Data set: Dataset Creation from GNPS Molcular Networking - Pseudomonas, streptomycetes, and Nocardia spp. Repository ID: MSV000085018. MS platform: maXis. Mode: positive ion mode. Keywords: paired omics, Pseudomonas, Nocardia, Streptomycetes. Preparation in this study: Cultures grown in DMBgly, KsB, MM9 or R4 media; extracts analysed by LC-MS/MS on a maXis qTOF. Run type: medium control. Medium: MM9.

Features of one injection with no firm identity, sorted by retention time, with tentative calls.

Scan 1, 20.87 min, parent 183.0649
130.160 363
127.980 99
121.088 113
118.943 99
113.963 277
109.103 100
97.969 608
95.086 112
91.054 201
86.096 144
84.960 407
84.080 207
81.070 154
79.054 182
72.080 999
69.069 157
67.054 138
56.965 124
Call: Fragments with one fitting formula: 95.086 C7H11+, 91.054 C7H7+, 81.070 C6H9+, 79.054 C6H7+, 67.054 C5H7+. Possible markers: 91.054 (benzyl or tropylium).

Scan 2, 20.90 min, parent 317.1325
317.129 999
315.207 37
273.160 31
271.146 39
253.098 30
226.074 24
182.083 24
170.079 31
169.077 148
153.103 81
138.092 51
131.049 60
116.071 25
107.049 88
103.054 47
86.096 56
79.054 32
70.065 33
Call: Fragments with one fitting formula: 169.077 C11H9N2+, 153.103 C8H13N2O+, 138.092 C8H12NO+, 116.071 C5H10NO2+, 103.054 C8H7+, 86.096 C5H12N+, 79.054 C6H7+, 70.065 C4H8N+. Possible markers: 86.096 (leucine or isoleucine immonium), 70.065 (proline immonium).

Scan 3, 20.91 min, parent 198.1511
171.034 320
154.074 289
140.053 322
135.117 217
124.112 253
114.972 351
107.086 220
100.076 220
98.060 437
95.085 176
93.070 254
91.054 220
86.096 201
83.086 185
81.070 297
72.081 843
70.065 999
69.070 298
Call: Ion formula probably C11H20NO2+.
Peaks: m/z 135.117 C10H15+ loss of CH5NO2; m/z 124.112 C8H14N+ loss of C3H6O2; m/z 107.086 C8H11+ loss of C3H9NO2; m/z 100.076 C5H10NO+ loss of C6H10O; m/z 98.060 C5H8NO+; m/z 95.085 C7H11+; m/z 93.070 C7H9+; m/z 91.054 C7H7+; m/z 86.096 C5H12N+; m/z 83.086 C6H11+; m/z 81.070 C6H9+; m/z 72.081 C4H10N+; m/z 70.065 C4H8N+; m/z 69.070 C5H9+

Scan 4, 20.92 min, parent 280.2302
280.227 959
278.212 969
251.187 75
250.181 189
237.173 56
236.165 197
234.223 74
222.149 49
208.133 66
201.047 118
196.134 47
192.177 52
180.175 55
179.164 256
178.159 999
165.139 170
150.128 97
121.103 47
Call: Ion formula C17H30NO2+; adduct and structure open.

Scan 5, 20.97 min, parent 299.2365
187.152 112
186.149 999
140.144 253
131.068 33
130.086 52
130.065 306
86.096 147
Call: Candidate ion formulas, none certain: C16H31N2O3+ 0.77. The first would be C16H30N2O3 as [M+H]+. Under C16H31N2O3+: fragment formulas: 186.149 C10H20NO2+, 140.144 C9H18N+, 130.086 C6H12NO2+, 130.065 C9H8N+, 86.096 C5H12N+.

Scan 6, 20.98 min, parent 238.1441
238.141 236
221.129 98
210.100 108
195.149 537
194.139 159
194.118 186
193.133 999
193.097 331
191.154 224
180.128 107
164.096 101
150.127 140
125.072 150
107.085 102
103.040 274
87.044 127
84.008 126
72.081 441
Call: Fragments with one fitting formula: 107.085 C8H11+, 103.040 C4H7O3+, 87.044 C4H7O2+, 84.008 C3H2NO2+, 72.081 C4H10N+.

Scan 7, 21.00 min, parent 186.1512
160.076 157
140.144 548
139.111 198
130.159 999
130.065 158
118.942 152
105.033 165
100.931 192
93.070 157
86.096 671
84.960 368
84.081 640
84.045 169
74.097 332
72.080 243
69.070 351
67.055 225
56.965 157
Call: Ion formula probably C10H20NO2+.
Peaks: m/z 140.144 C9H18N+ loss of CH2O2; m/z 130.159 C8H20N+ loss of C2O2; m/z 93.070 C7H9+ loss of C3H11NO2; m/z 86.096 C5H12N+; m/z 84.081 C5H10N+; m/z 84.045 C4H6NO+; m/z 74.097 C4H12N+; m/z 72.080 C4H10N+; m/z 69.070 C5H9+; m/z 67.055 C5H7+

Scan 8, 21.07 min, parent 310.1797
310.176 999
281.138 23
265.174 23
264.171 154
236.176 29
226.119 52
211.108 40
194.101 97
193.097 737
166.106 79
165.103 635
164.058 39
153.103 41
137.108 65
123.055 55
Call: C15H24N3O4+; most likely C15H23N3O4 as [M+H]+. No structure assigned. Class: Carboxylic acids and derivatives.
Peaks: m/z 310.176 C15H24N3O4+ (precursor); m/z 264.171 C14H22N3O2+ loss of CH2O2; m/z 226.119 C10H16N3O3+ loss of C5H8O; m/z 211.108 C10H15N2O3+ loss of C5H9NO; m/z 193.097 C10H13N2O2+; m/z 165.103 C9H13N2O+; m/z 153.103 C8H13N2O+; m/z 137.108 C8H13N2+; m/z 123.055 C6H7N2O+

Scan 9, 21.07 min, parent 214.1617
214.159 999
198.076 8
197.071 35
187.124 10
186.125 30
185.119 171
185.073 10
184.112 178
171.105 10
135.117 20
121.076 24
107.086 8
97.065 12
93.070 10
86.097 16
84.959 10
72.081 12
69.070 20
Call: C15H20N+; most likely C15H19N as [M+H]+. No structure assigned.
Peaks: m/z 214.159 C15H20N+ (precursor); m/z 185.119 C13H15N+•; m/z 184.112 C13H14N+ loss of C2H6; m/z 135.117 C10H15+ loss of C5H5N; m/z 107.086 C8H11+; m/z 93.070 C7H9+; m/z 86.097 C5H12N+; m/z 72.081 C4H10N+; m/z 69.070 C5H9+

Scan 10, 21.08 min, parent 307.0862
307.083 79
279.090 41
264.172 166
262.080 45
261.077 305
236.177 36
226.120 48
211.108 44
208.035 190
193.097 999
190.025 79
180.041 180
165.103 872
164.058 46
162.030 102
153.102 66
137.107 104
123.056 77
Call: Neutral losses: CH2O2 to 261.077. Fragments with one fitting formula: 165.103 C9H13N2O+, 153.102 C8H13N2O+, 137.107 C8H13N2+, 123.056 C6H7N2O+.

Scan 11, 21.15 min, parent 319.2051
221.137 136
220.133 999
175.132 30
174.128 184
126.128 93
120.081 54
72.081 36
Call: Ion formula probably C18H27N2O3+.
Peaks: m/z 220.133 C13H18NO2+ loss of C5H9NO; m/z 174.128 C12H16N+; m/z 126.128 C8H16N+; m/z 120.081 C8H10N+

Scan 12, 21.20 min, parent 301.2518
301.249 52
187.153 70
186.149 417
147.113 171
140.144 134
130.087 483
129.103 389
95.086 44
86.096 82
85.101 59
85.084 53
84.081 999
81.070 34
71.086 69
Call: Tentatively Lys-C10:0, CCCCCCCCCC(=O)NC(CCCCN)C(=O)O (C16H32N2O3, [M+H]+). Class: Carboxylic acids and derivatives.
Peaks: m/z 301.249 C16H33N2O3+ (precursor); m/z 186.149 C10H20NO2+; m/z 147.113 C6H15N2O2+; m/z 140.144 C9H18N+; m/z 130.087 C6H12NO2+; m/z 129.103 C6H13N2O+; m/z 95.086 C7H11+; m/z 86.096 C5H12N+; m/z 85.101 C6H13+; m/z 84.081 C5H10N+; m/z 71.086 C5H11+
Possible structures for C16H32N2O3 [M+H]+ (probability): Lys-C10:0, CCCCCCCCCC(=O)NC(CCCCN)C(=O)O, p=0.63; not listed, p=0.37

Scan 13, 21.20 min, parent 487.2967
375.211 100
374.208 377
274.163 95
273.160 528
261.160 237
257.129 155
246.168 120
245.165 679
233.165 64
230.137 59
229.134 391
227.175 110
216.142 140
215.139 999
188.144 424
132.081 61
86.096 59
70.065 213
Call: C26H39N4O5+; most likely C26H38N4O5 as [M+H]+. No structure assigned. This scan alone may not settle the call.
Peaks: m/z 374.208 C20H28N3O4+; m/z 273.160 C16H21N2O2+; m/z 261.160 C15H21N2O2+; m/z 257.129 C15H17N2O2+; m/z 245.165 C15H21N2O+; m/z 233.165 C14H21N2O+; m/z 229.134 C14H17N2O+; m/z 227.175 C12H23N2O2+; m/z 215.139 C10H19N2O3+; m/z 188.144 C13H18N+; m/z 132.081 C9H10N+; m/z 86.096 C5H12N+; m/z 70.065 C4H8N+

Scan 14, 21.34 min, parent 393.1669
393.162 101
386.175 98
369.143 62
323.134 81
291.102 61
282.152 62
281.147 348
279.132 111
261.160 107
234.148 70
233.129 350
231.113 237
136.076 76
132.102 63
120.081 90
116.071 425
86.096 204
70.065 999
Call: Fragments with one fitting formula: 136.076 C8H10NO+, 132.102 C6H14NO2+, 120.081 C8H10N+, 116.071 C5H10NO2+, 86.096 C5H12N+, 70.065 C4H8N+. Possible markers: 86.096 (leucine or isoleucine immonium), 70.065 (proline immonium).

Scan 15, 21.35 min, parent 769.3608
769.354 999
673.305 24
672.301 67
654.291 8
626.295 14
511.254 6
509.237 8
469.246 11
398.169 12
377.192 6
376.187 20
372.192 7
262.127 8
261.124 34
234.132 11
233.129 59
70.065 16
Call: C39H50N6NaO9+; most likely C39H50N6O9 as [M+Na]+. No structure assigned.
Peaks: m/z 769.354 C39H50N6NaO9+ (precursor); m/z 626.295 C33H41N5NaO6+; m/z 398.169 C19H25N3NaO5+; m/z 376.187 C19H26N3O5+; m/z 261.124 C14H17N2O3+; m/z 233.129 C13H17N2O2+; m/z 70.065 C4H8N+

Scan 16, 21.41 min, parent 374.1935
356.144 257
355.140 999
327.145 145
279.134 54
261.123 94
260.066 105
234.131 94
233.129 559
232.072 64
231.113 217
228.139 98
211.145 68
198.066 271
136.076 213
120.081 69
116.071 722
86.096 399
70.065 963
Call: Fragments with one fitting formula: 136.076 C8H10NO+, 120.081 C8H10N+, 116.071 C5H10NO2+, 86.096 C5H12N+, 70.065 C4H8N+. Possible markers: 136.076 (tyrosine immonium), 86.096 (leucine or isoleucine immonium), 70.065 (proline immonium).

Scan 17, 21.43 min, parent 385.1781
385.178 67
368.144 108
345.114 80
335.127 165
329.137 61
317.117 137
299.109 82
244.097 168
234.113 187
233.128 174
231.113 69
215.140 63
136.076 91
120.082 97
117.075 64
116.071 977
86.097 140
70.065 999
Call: Fragments with one fitting formula: 136.076 C8H10NO+, 116.071 C5H10NO2+, 86.097 C5H12N+, 70.065 C4H8N+. Possible markers: 70.065 (proline immonium).

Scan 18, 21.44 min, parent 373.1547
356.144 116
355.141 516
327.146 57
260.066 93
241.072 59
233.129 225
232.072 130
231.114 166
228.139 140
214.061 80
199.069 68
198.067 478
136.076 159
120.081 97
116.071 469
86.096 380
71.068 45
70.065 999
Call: Ion formula probably C18H21N4O5+. Class: Carboxylic acids and derivatives.
Peaks: m/z 355.141 C18H19N4O4+ loss of H2O; m/z 327.146 C17H19N4O3+ loss of CH2O2; m/z 260.066 C12H10N3O4+; m/z 241.072 C12H9N4O2+; m/z 233.129 C13H17N2O2+; m/z 232.072 C11H10N3O3+; m/z 231.114 C13H15N2O2+; m/z 228.139 C15H18NO+; m/z 214.061 C11H8N3O2+; m/z 198.067 C11H8N3O+; m/z 136.076 C8H10NO+; m/z 120.081 C8H10N+; m/z 116.071 C5H10NO2+; m/z 86.096 C5H12N+; m/z 70.065 C4H8N+

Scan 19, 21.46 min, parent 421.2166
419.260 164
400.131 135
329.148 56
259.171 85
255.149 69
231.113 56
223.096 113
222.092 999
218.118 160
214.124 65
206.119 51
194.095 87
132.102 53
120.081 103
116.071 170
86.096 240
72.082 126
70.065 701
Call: Ion formula probably C25H29N2O4+.
Peaks: m/z 259.171 C17H23O2+; m/z 255.149 C16H19N2O+; m/z 231.113 C13H15N2O2+; m/z 222.092 C15H12NO+; m/z 218.118 C13H16NO2+; m/z 206.119 C12H16NO2+; m/z 132.102 C6H14NO2+; m/z 120.081 C8H10N+; m/z 116.071 C5H10NO2+; m/z 86.096 C5H12N+; m/z 72.082 C4H10N+; m/z 70.065 C4H8N+
Possible structures for C25H28N2O4 [M+H]+ (probability): COc1ccccc1OCCN(C)CC(O)COc1cccc2[nH]c3ccccc3c12, p=0.09; CN(CCCOc1ccccc1O)CC(O)COc1cccc2[nH]c3ccccc3c12 (in silico), p=0.08; not listed, p=0.83

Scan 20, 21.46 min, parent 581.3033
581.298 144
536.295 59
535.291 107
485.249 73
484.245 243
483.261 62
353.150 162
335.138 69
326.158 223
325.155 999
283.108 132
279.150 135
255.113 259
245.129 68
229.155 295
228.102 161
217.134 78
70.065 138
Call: Ion formula probably C31H41N4O7+.
Peaks: m/z 581.298 C31H41N4O7+ (precursor); m/z 535.291 C30H39N4O5+ loss of CH2O2; m/z 484.245 C26H34N3O6+ loss of C5H7NO; m/z 483.261 C26H35N4O5+ loss of C5H6O2; m/z 353.150 C20H21N2O4+; m/z 335.138 C20H19N2O3+; m/z 325.155 C19H21N2O3+; m/z 283.108 C16H15N2O3+; m/z 279.150 C18H19N2O+; m/z 255.113 C15H15N2O2+; m/z 245.129 C14H17N2O2+; m/z 229.155 C11H21N2O3+; m/z 228.102 C14H14NO2+; m/z 217.134 C13H17N2O+; m/z 70.065 C4H8N+

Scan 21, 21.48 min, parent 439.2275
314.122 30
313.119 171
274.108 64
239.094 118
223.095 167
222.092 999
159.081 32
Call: Ion formula probably C25H31N2O5+.
Peaks: m/z 313.119 C17H17N2O4+; m/z 274.108 C15H16NO4+; m/z 239.094 C15H13NO2+•; m/z 222.092 C15H12NO+

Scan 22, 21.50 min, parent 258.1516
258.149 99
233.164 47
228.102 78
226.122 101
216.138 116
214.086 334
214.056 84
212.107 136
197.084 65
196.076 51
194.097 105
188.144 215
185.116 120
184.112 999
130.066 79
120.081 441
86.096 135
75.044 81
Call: C16H20NO2+; most likely C16H19NO2 as [M+H]+. No structure assigned.
Peaks: m/z 258.149 C16H20NO2+ (precursor); m/z 228.102 C14H14NO2+ loss of C2H6; m/z 226.122 C15H16NO+ loss of CH4O; m/z 216.138 C14H18NO+ loss of C2H2O; m/z 214.086 C13H12NO2+ loss of C3H8; m/z 212.107 C14H14NO+ loss of C2H6O; m/z 196.076 C13H10NO+ loss of C3H10O; m/z 194.097 C14H12N+ loss of C2H8O2; m/z 188.144 C13H18N+ loss of C3H2O2; m/z 184.112 C13H14N+ loss of C3H6O2; m/z 130.066 C9H8N+; m/z 120.081 C8H10N+; m/z 86.096 C5H12N+; m/z 75.044 C3H7O2+

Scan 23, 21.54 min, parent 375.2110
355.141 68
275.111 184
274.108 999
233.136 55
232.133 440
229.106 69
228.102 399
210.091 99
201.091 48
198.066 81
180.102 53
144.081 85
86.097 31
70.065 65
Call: Fragments with one fitting formula: 144.081 C10H10N+, 70.065 C4H8N+.

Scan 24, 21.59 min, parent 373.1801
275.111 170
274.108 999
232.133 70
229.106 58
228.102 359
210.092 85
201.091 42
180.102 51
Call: Candidate ion formulas, none certain: C20H25N2O5+ 0.54. The first would be C20H24N2O5 as [M+H]+. Under C20H25N2O5+: assigned ions: 274.108 C15H16NO4+, 232.133 C14H18NO2+, 228.102 C14H14NO2+, 210.092 C14H12NO+, 201.091 C13H13O2+, 180.102 C10H14NO2+.

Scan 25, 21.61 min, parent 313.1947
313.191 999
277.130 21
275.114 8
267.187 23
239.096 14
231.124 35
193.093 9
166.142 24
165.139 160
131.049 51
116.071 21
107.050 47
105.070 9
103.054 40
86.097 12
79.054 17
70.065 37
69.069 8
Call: Ion formula probably C19H25N2O2+.
Peaks: m/z 313.191 C19H25N2O2+ (precursor); m/z 165.139 C10H17N2+; m/z 131.049 C9H7O+; m/z 116.071 C5H10NO2+; m/z 107.050 C7H7O+; m/z 105.070 C8H9+; m/z 103.054 C8H7+; m/z 86.097 C5H12N+; m/z 79.054 C6H7+; m/z 70.065 C4H8N+; m/z 69.069 C5H9+
